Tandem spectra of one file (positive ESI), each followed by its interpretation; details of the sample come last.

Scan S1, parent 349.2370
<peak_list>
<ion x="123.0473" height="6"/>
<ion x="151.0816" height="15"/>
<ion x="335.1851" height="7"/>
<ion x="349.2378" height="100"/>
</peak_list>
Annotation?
Best ion formula, uncertain: C21H33O4+. This scan alone may not settle the call. RT = 7.0 min

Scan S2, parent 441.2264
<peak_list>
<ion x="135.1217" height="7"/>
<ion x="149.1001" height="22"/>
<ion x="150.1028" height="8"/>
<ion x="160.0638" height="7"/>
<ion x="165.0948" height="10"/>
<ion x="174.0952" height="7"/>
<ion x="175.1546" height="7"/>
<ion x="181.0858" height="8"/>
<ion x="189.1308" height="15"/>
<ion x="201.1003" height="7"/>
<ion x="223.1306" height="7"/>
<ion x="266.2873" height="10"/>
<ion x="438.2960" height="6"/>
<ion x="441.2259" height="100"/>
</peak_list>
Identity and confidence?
Composition C24H34NaO6+; not identified further. This scan alone may not settle the call. RT = 7.0 min

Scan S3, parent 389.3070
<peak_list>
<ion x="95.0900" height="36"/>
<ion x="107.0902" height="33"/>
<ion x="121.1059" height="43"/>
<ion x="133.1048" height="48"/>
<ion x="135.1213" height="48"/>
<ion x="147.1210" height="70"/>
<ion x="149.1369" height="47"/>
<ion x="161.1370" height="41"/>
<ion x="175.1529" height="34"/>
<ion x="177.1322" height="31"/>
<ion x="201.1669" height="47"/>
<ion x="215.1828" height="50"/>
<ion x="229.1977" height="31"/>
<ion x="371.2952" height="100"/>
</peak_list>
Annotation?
Composition C25H41O3+; not identified further. This scan alone may not settle the call. Much of the strong signal is not assigned to this ion. RT = 7.0 min

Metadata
Organism or sample type: Mus musculus
Mass spectrometer: impact
Sample: latitude and longitude as deposited: 32.84 N, 117.26 W; time: day 10 post-infection; extract: 50% methanol; treatment: Trypanosoma cruzi infection (CL+Luc); health: Chagas disease (infected); infection phase: post; material: feces; method: LC-MS C18 positive ESI, maXis Impact
Keywords: Chagas, fecal, Trypanosoma cruzi
MassIVE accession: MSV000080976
